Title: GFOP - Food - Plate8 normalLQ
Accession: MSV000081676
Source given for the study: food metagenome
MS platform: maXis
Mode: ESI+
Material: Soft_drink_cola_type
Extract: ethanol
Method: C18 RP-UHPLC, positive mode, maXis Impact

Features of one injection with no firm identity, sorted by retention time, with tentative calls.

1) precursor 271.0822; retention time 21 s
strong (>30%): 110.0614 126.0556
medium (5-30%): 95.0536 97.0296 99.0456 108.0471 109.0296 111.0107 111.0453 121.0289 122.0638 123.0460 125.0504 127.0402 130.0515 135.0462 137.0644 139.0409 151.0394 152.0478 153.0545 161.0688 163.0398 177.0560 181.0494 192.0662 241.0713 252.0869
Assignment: Ion formula probably C12H15O7+. Another ion of the same compound would help confirm this.

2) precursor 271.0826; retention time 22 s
strong (>30%): 97.0292 [C5H5O2+ (loss of C7H10O5)] 109.0303 [C6H5O2+ (loss of C6H10O5)] 110.0610 126.0553 163.0398 [C9H7O3+ (loss of C3H8O4)] 241.0724 [C11H13O6+ (loss of CH2O)]
medium (5-30%): 81.0358 95.0507 [C6H7O+ (loss of C6H8O6)] 99.0464 107.0517 121.0276 [C7H5O2+ (loss of C5H10O5)] 123.0450 [C7H7O2+ (loss of C5H8O5)] 127.0401 [C6H7O3+ (loss of C6H8O4)] 135.0455 [C8H7O2+ (loss of C4H8O5)] 136.0637 137.0220 137.0632 139.0379 147.0462 [C9H7O2+ (loss of C3H8O5)] 151.0407 [C8H7O3+ (loss of C4H8O4)] 159.0552 165.0578 177.0618 181.0477 191.0827 233.0894 251.1063 253.0751
Assignment: Ion formula probably C12H15O7+. Estimated probability 0.57.

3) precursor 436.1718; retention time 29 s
strong (>30%): 145.0506 [C6H9O4+] 231.0853
medium (5-30%): 85.0297 [C4H5O2+] 127.0396 [C6H7O3+] 163.0613 [C6H11O5+] 180.0878 [C6H14NO5+] 226.1293 [C8H20NO6+] 232.0887
weak (<5%): 97.0303 128.0433 146.0534 164.0635 181.0918 182.0355 185.0433 191.0409 200.0457 205.0578 214.0615 228.0785
Assignment: Ion formula probably C20H26N3O8+. Another ion of the same compound would help confirm this. Estimated probability 0.54.

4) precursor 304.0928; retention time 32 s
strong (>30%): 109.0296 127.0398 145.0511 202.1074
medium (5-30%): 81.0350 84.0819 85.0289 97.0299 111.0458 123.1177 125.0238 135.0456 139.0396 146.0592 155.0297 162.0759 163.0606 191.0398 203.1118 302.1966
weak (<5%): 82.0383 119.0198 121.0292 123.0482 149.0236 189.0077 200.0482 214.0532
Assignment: Fragments with one fitting formula: 123.1177 C9H15+, 111.0458 C6H7O2+, 84.0819 C5H10N+. Tentative formulas, best first: C10H20NNaO6P+, score 0.17.

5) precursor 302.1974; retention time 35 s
strong (>30%): 145.0500 [C6H9O4+ (loss of C9H19NO)] 202.1082 [C9H16NO4+ (loss of C6H12O)]
medium (5-30%): 85.0672 109.0280 [C6H5O2+ (loss of C9H23NO3)] 127.0403 [C6H7O3+ (loss of C9H21NO2)] 162.0773 [C6H12NO4+ (loss of C9H16O)] 203.1144 302.1988 [C15H28NO5+ (precursor)]
weak (<5%): 99.0457 [C5H7O2+] 101.0263 126.0574 146.0518 202.0647
Assignment: Likely CC1(C)CC(O)CC(C)(C)N1CCOC(=O)CCC(=O)O (C15H27NO5, [M+H]+). Estimated probability 0.71.
Chance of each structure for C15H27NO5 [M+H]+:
- 71% CC1(C)CC(O)CC(C)(C)N1CCOC(=O)CCC(=O)O
- 29% not listed

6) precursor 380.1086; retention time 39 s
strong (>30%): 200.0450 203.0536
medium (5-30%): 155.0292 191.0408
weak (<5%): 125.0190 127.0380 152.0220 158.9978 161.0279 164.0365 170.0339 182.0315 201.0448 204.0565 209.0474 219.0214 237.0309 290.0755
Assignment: Neutral losses: C6H12O6 to 200.0450. Tentative formulas, best first: C14H19N3NaO8+, score 0.15.

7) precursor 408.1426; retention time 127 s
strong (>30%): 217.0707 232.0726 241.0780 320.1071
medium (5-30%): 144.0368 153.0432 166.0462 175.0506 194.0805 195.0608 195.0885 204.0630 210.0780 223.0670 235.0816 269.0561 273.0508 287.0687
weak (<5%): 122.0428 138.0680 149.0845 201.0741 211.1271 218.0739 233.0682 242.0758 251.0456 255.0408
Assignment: Tentative formulas, best first: C18H22N3O8+, score 0.34.

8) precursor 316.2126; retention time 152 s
strong (>30%): 102.0930 [C5H12NO+] 123.1171 [C9H15+ (loss of C7H15NO5)]
medium (5-30%): 81.0694 [C6H9+] 84.0822 [C5H10N+] 115.0406 [C5H7O3+] 124.1229 128.1092 [C7H14NO+ (loss of C9H16O4)] 149.0598 [C9H9O2+ (loss of C7H21NO3)] 316.2105 [C16H30NO5+ (precursor)]
weak (<5%): 140.0625
Assignment: Likely formula C16H29NO5 ([M+H]+, ion C16H30NO5+). Class: Fatty Acyls. Estimated probability 0.90.
Chance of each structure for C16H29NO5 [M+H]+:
- 11% COC(=O)CCC(=O)OCCN1C(C)(C)CC(O)CC1(C)C
- 3% CC1(C)CC(OC(=O)CCCC(=O)O)CC(C)(C)N1CCO (in silico)
- 3% COC(=O)CCC(=O)OC1CC(C)(C)N(CCO)C(C)(C)C1 (in silico)
- 83% not listed
